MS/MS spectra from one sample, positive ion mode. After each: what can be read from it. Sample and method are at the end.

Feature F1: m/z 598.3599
257.1284 [100](C15H17N2O2+) 201.1385 [61](C13H17N2+) 229.1336 [41](C14H17N2O+) 354.1812 [21](C20H24N3O3+) 132.0808 [15](C9H10N+) 354.2385 [13](C18H32N3O4+) 439.2704 [12](C25H35N4O3+) 258.1319 [8]
467.2651 [8](C26H35N4O4+) 202.1419 [6] 223.1443 [6](C12H19N2O2+) 195.1492 [6](C11H19N2O+) 598.3599 [4](precursor) 230.1375 [4] 355.1844 [3] 501.3070 [3]
370.2124 [2] 355.2416 [2]
Annotation: C32H48N5O6+; most likely C32H47N5O6 as [M+H]+. No structure assigned. Likely class: Carboxylic acids and derivatives. (p = 0.79). RT 4.2 min.

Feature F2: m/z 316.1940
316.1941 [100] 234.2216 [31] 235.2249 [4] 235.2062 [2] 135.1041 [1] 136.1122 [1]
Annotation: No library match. Formula candidates: C16H30NO3S+, score 0.73. If right, neutral C16H29NO3S, [M+H]+. Assuming C16H30NO3S+: peaks explained: 235.2062 C16H27O+, 234.2216 C16H28N+. RT 4.3 min.

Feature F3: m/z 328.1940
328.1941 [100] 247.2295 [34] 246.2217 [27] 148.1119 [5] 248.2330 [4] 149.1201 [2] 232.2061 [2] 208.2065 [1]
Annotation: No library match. Formula candidates: C17H30NO3S+, score 0.87. If right, neutral C17H29NO3S, [M+H]+. Assuming C17H30NO3S+: fragment formulas: 246.2217 C17H28N+, 232.2061 C16H26N+, 148.1119 C10H14N+. RT 4.3 min.

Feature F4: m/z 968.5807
473.2758 [100] 397.2447 [21] 474.2793 [17] 376.2231 [11](C20H30N3O4+) 478.3021 [9] 296.1966 [8](C15H26N3O3+) 496.3126 [8] 298.1763 [8](C14H24N3O4+)
197.1284 [7](C10H17N2O2+) 369.2496 [6] 468.3172 [5] 245.1282 [5](C14H17N2O2+) 169.1336 [5](C9H17N2O+) 279.1703 [4](C15H23N2O3+) 395.2640 [4] 379.2338 [4]
120.0807 [4] 360.1919 [3] 280.1656 [3] 572.3448 [3] 342.1813 [3]
Annotation: [M+H]+ of C49H77N9O11; a weak lead is CC(C)CC(NC(=O)C(Cc1ccccc1)NC(=O)C1CCCN1C(=O)C1CCCN1C(=O)C(NC(=O)C(NC(=O)C(NC(=O)C1CCCN1C(=O)C(N)C(C)O)C(C)C)C(C)C)C(C)C)C(=O)O or something close to it. Likely class: Polypeptides. (p = 0.51). RT 4.3 min.
Possible structures for C49H77N9O11 [M+H]+ (probability): 38% CC(C)CC(NC(=O)C(Cc1ccccc1)NC(=O)C1CCCN1C(=O)C1CCCN1C(=O)C(NC(=O)C(NC(=O)C(NC(=O)C1CCCN1C(=O)C(N)C(C)O)C(C)C)C(C)C)C(C)C)C(=O)O; 62% none of these

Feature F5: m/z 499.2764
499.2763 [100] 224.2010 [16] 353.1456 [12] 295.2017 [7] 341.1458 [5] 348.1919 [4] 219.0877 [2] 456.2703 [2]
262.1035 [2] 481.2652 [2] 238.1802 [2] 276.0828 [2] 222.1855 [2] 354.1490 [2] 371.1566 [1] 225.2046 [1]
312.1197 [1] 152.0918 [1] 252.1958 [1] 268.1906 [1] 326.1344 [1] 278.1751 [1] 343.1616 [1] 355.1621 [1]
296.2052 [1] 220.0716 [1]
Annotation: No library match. Formula candidates: C23H39N4O8+, score 0.70. If right, neutral C23H38N4O8, [M+H]+. Assuming C23H39N4O8+: fragments: 481.2652 C23H37N4O7+, 456.2703 C22H38N3O7+, 371.1566 C15H23N4O7+, 353.1456 C15H21N4O6+, 348.1919 C18H26N3O4+, 343.1616 C14H23N4O6+, 341.1458 C14H21N4O6+, 326.1344 C14H20N3O6+, 312.1197 C13H18N3O6+, 295.2017 C16H27N2O3+, 278.1751 C16H24NO3+, 276.0828 C9H14N3O7+, 268.1906 C15H26NO3+, 262.1035 C9H16N3O6+, 252.1958 C15H26NO2+, 238.1802 C14H24NO2+, 224.2010 C14H26NO+, 222.1855 C14H24NO+, 219.0877 C10H11N4O2+, 152.0918 C5H14NO4+. Mass differences fit H2O to 481.2652, HNCO to 456.2703. RT 4.5 min.

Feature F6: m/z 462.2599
120.0808 [100](C8H10N+) 303.1703 [88](C17H23N2O3+) 259.1805 [45](C16H23N2O+) 112.1121 [26](C7H14N+) 190.0862 [22](C11H12NO2+) 304.1739 [13] 156.1020 [12](C8H14NO2+) 146.0965 [6](C10H12N+)
121.0842 [6] 287.1752 [5](C17H23N2O2+) 260.1841 [5] 334.1551 [5] 331.1654 [4](C18H23N2O4+) 218.0813 [4](C12H12NO3+) 271.2018 [4] 123.0804 [3]
144.0810 [3] 113.0596 [3] 169.0862 [3] 188.1436 [3] 109.0648 [3] 231.1855 [3] 101.0597 [2]
Annotation: C24H36N3O6+; most likely C24H35N3O6 as [M+H]+. No structure assigned. Likely class: Carboxylic acids and derivatives. (p = 0.87). RT 5.0 min.

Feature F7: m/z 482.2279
120.0807 [100](C8H10N+) 337.1546 [35](C20H21N2O3+) 293.1647 [28](C19H21N2O+) 146.0964 [25](C10H12N+) 190.0861 [17](C11H12NO2+) 291.1705 [5](C16H23N2O3+) 338.1574 [5] 121.0841 [4]
222.1278 [4] 101.0597 [4] 123.0803 [4] 115.0752 [4] 113.0597 [3] 144.0808 [3] 131.0702 [3] 321.1598 [3]
111.0804 [2] 294.1682 [2]
Annotation: C26H32N3O6+; most likely C26H31N3O6 as [M+H]+. No structure assigned. (p = 0.87). RT 5.0 min.

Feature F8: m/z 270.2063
270.2065 [100](precursor) 118.0862 [76](C5H12NO2+) 101.0598 [50](C5H9O2+) 208.2060 [29](C14H26N+ loss of CH2O3) 100.0757 [21](C5H10NO+) 135.1168 [16](C10H15+) 153.1273 [13](C10H17O+) 226.2166 [11](C14H28NO+ loss of CO2)
252.2320 [7] 254.2480 [7] 107.0854 [7](C8H11+) 123.0803 [7](C8H11O+) 183.1128 [5] 144.0654 [5](C6H10NO3+) 130.0500 [5](C5H8NO3+) 243.1498 [4]
121.1012 [4](C9H13+) 113.0596 [4](C6H9O2+) 228.2324 [4] 109.1010 [4](C8H13+) 211.2059 [4](C14H27O+ loss of CHNO2) 238.1801 [3] 111.0801 [3] 137.0959 [3]
169.0860 [2] 136.1195 [2] 153.0911 [2] 111.0442 [2] 155.1070 [2] 217.1603 [2] 225.1951 [2] 130.9818 [2]
Annotation: C15H28NO3+; most likely C15H27NO3 as [M+H]+. No structure assigned. (p = 0.72). RT 5.4 min.

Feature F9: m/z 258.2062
104.0706 [100](C4H10NO2+) 155.1430 [14](C10H19O+) 258.2065 [14](precursor) 237.1998 [11] 165.1513 [5] 137.1326 [4] 105.0739 [2]
Annotation: C14H28NO3+; most likely C14H27NO3 as [M+H]+. No structure assigned. (p = 0.75). RT 5.9 min.

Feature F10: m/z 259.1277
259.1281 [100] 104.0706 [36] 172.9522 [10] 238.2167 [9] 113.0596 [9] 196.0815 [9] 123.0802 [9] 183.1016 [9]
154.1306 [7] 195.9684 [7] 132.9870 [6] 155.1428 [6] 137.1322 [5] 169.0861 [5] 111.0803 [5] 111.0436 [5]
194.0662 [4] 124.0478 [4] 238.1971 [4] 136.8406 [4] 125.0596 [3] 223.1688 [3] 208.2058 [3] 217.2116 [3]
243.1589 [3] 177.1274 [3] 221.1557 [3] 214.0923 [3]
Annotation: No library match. Formula: undetermined. Low-mass fragments fit 125.0596 C7H9O2+, 123.0802 C8H11O+, 113.0596 C6H9O2+, 111.0803 C7H11O+, 104.0706 C4H10NO2+. RT 6.0 min.

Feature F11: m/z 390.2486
355.2631 [100] 149.0234 [58](C8H5O3+) 373.2747 [44] 113.0597 [31](C6H9O2+) 123.0805 [30](C8H11O+) 169.0858 [24](C9H13O3+) 159.1169 [23](C12H15+) 390.2492 [15](precursor)
109.0648 [15](C7H9O+) 115.0752 [14](C6H11O2+) 101.0597 [13](C5H9O2+) 337.2523 [11] 153.0908 [9](C9H13O2+) 145.1008 [9](C11H13+) 107.0855 [9](C8H11+) 121.1014 [9](C9H13+)
181.1225 [9](C11H17O2+) 127.0753 [9](C7H11O2+) 109.1011 [9](C8H13+) 149.0964 [8](C10H13O+) 173.1325 [8](C13H17+) 141.0909 [8](C8H13O2+) 111.0804 [8](C7H11O+) 125.0596 [8](C7H9O2+)
357.1968 [7] 319.2411 [7] 167.1070 [7](C10H15O2+) 213.1638 [6](C16H21+) 343.9430 [6] 134.8643 [6] 287.9313 [6] 260.1856 [6](C13H26NO4+)
289.1629 [6] 177.1277 [6](C12H17O+) 140.0229 [5]
Annotation: C19H36NO7+; most likely C19H32O7 as [M+NH4]+. No structure assigned. A better scan would help confirm this. (p = 0.74). RT 6.1 min.

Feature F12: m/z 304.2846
304.2845 [100](precursor) 256.2634 [12](C16H34NO+ loss of CH4O2) 122.0811 [7](C4H12NO3+) 118.0862 [1](C5H12NO2+) 286.2746 [1](C17H36NO2+ loss of H2O) 217.0747 [1] 180.0866 [1] 263.1255 [1]
199.0643 [1] 257.2667 [1] 169.0857 [1] 101.0597 [1](C5H9O2+) 113.0596 [1](C6H9O2+) 109.0650 [1](C7H9O+) 141.0907 [1](C8H13O2+) 183.1013 [1]
123.0804 [1](C8H11O+)
Annotation: [M+H]+ of C17H37NO3; a weak lead is N,N-bis(2-hydroxyethyl)tridecan-1-amine oxide, CCCCCCCCCCCCC[N+]([O-])(CCO)CCO or something close to it. Likely class: Organonitrogen compounds. (p = 0.66). RT 6.1 min.
Possible structures for C17H37NO3 [M+H]+ (probability): 66% N,N-bis(2-hydroxyethyl)tridecan-1-amine oxide, CCCCCCCCCCCCC[N+]([O-])(CCO)CCO; 34% none of these

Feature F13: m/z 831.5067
284.2220 [100](C16H30NO3+) 482.2862 [81](C24H40N3O7+) 256.2271 [43](C15H30NO2+) 399.2491 [31] 595.3702 [29] 500.2967 [24](C24H42N3O8+) 483.2896 [13] 456.2702 [13]
312.1554 [12](C14H22N3O5+) 189.0869 [11](C7H13N2O4+) 285.2256 [10] 472.3020 [9](C23H42N3O7+) 596.3739 [7] 217.0818 [7](C8H13N2O5+) 330.1659 [6](C14H24N3O6+) 454.2908 [6](C23H40N3O6+)
257.2307 [4] 199.0713 [4] 567.3748 [4] 400.2521 [4] 219.1339 [3] 501.3011 [3] 266.2119 [3] 171.0765 [3]
215.1394 [3] 284.1609 [2] 229.1185 [2] 187.1441 [2] 238.2166 [2] 613.3827 [2] 302.1716 [2] 199.1805 [2]
473.3056 [2]
Annotation: Ion formula probably C39H71N6O13+. (p = 0.67). RT 6.6 min.

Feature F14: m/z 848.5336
482.2861 [100](C24H40N3O7+) 284.2220 [78](C16H30NO3+) 595.3702 [67] 500.2966 [35](C24H42N3O8+) 399.2490 [31](C20H35N2O6+) 256.2270 [29](C15H30NO2+) 483.2893 [17] 456.2703 [15]
596.3732 [14] 312.1553 [12](C14H22N3O5+) 472.3018 [11](C23H42N3O7+) 189.0869 [10](C7H13N2O4+) 330.1659 [7](C14H24N3O6+) 613.3806 [7] 285.2255 [7] 501.2998 [6]
569.3537 [5] 567.3753 [5] 217.0821 [5](C8H13N2O5+) 585.3861 [4] 266.2114 [4](C16H28NO2+) 454.2908 [4](C23H40N3O6+) 219.1339 [4](C9H19N2O4+) 215.1392 [3]
400.2529 [3] 171.0764 [3] 302.1715 [3] 199.0711 [3] 257.2306 [3] 201.1234 [2] 614.3846 [2] 314.2079 [2]
284.1605 [2] 443.2510 [2] 187.1440 [2]
Annotation: Ion formula probably C39H74N7O13+. (p = 0.64). RT 6.6 min.

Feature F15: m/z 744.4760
284.2220 [100](C16H30NO3+) 256.2271 [62](C15H30NO2+) 482.2860 [38](C24H40N3O7+) 399.2490 [34](C20H35N2O6+) 285.2254 [14] 312.1553 [13](C14H22N3O5+) 245.1859 [11](C12H25N2O3+) 189.0870 [11](C7H13N2O4+)
215.1391 [10](C10H19N2O3+) 217.0820 [9](C8H13N2O5+) 500.2969 [9](C24H42N3O8+) 171.0764 [7](C7H11N2O3+) 187.1443 [6](C9H19N2O2+) 456.2701 [6](C22H38N3O7+) 400.2520 [5] 266.2112 [5](C16H28NO2+)
483.2894 [5] 257.2298 [5] 454.2916 [4](C23H40N3O6+) 199.0713 [4] 595.3689 [4] 472.3015 [3] 284.1605 [3] 330.1656 [3]
229.1182 [3] 238.2167 [2] 443.2486 [2] 428.2765 [2]
Annotation: C36H66N5O11+; most likely C36H65N5O11 as [M+H]+. No structure assigned. (p = 0.85). RT 6.8 min.

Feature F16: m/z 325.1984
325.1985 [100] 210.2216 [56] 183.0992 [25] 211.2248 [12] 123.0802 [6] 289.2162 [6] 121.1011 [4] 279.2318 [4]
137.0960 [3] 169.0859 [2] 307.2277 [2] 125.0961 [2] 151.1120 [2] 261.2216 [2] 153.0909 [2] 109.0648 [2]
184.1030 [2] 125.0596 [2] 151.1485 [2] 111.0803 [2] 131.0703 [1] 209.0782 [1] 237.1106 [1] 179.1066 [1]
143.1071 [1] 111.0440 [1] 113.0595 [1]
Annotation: C16H30NaO5+; most likely C16H30O5 as [M+Na]+. No structure assigned. RT 6.9 min.

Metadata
Organism: Pseudomonas sp. OV221
Instrument: Q Exactive
Medium: R2A
Method: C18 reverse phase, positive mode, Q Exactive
Material: culture supernatant
Strain: Pseudomonas sp. OV221
Extract: methanol-water (1:1)
Project: Populus trees 153 microbial isolates
